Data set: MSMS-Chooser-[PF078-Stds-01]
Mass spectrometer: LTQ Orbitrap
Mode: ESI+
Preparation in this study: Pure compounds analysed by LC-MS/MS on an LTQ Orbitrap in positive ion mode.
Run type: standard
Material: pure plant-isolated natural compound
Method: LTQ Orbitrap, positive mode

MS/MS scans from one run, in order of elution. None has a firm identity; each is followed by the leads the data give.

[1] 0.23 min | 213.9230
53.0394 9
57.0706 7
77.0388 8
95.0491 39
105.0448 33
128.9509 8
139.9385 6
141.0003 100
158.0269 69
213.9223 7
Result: Not annotated.

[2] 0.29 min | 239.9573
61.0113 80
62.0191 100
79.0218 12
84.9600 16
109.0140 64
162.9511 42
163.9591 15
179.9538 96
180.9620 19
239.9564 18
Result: Not annotated.

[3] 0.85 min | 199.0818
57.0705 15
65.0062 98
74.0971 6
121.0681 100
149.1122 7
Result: No annotation.

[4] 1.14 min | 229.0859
51.0473 6
53.0480 6
61.0114 8
107.0489 7 = C7H7O+
119.0490 7 = C8H7O+
150.9510 16
163.0389 100 = C9H7O3+ (loss of C5H6)
168.9611 8
220.1330 7
229.0857 11 = C14H13O3+ (precursor)
Result: Ion C14H13O3+, likely [M+H]+ of C14H12O3; structure open. Class: Coumarins and derivatives.
Candidates for C14H12O3 [M+H]+, with the chance of each: 7-(2-methylbut-3-yn-2-yloxy)chromen-2-one, C#CC(C)(C)Oc1ccc2ccc(=O)oc2c1: 0.09; 7-(3-methylbuta-1,2-dienoxy)chromen-2-one, CC(C)=C=COc1ccc2ccc(=O)oc2c1: 0.05; none of these: 0.86

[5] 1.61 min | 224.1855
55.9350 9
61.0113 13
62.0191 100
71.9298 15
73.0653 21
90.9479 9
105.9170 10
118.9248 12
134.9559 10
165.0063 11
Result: Tentative composition C10H26NO4+. This spectrum alone may not be enough to confirm it. Some main peaks are unassigned, so the spectrum may be mixed.

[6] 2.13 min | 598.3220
107.0856 22 = C8H11+
185.1325 25 = C14H17+
213.1270 79 = C15H17O+
273.1481 22 = C17H21O3+
407.2221 23
425.2314 39
443.2400 22
485.2513 20 = C28H37O7+
503.2636 100 = C28H39O8+ (loss of C2H9NO3)
563.2855 34 = C30H43O10+ (loss of H2O + NH3)
Result: Tentative composition C30H48NO11+.

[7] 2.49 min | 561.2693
119.0854 33 = C9H11+
133.1010 29 = C10H13+
183.1168 29 = C14H15+
185.1325 32 = C14H17+
213.1276 68 = C15H17O+
215.1433 35 = C15H19O+
405.2059 100
423.2177 68 = C26H31O5+
465.2260 40 = C28H33O6+ (loss of C2H8O4)
483.2373 38 = C28H35O7+ (loss of C2H6O3)
Result: Tentative composition C30H41O10+.
Candidates for C30H40O10 [M+H]+, with the chance of each: CC(=O)OC1CC(O)C23COCC1(C)C2CC(O)C1(C)C2C(O)CC(c4ccoc4)C2(C)C(OC(C)=O)C(=O)C13: 0.08; Penisimplicin A, C=C1CC2C3(C)CCC(=O)C(C)(C)C3C(OC(C)=O)C(OC(C)=O)C2(C)C2C(=O)OC(C)(C(=O)OC)C(=O)C12C: 0.08; none of these: 0.84

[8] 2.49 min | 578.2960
185.1323 18 = C14H17+
213.1273 40 = C15H17O+
215.1434 40 = C15H19O+
395.2213 21 = C25H31O4+
405.2055 100
423.2156 70
465.2277 56 = C28H33O6+
483.2349 39 = C28H35O7+ (loss of C2H9NO3)
543.2595 28 = C30H39O9+ (loss of H2O + NH3)
561.2676 23 = C30H41O10+ (loss of NH3)
Result: Ion C30H44NO10+, likely [M+NH4]+ of C30H40O10; structure open.
Candidates for C30H40O10 [M+NH4]+, with the chance of each: CC(=O)OC1CC(O)C23COCC1(C)C2CC(O)C1(C)C2C(O)CC(c4ccoc4)C2(C)C(OC(C)=O)C(=O)C13: 0.07; CC(=O)OC1CC(O)C23COC(O)C1(C)C2CC(O)C1(C)C3CC(OC(C)=O)C2(C)C(c3ccoc3)CC3OC321: 0.05; none of these: 0.88
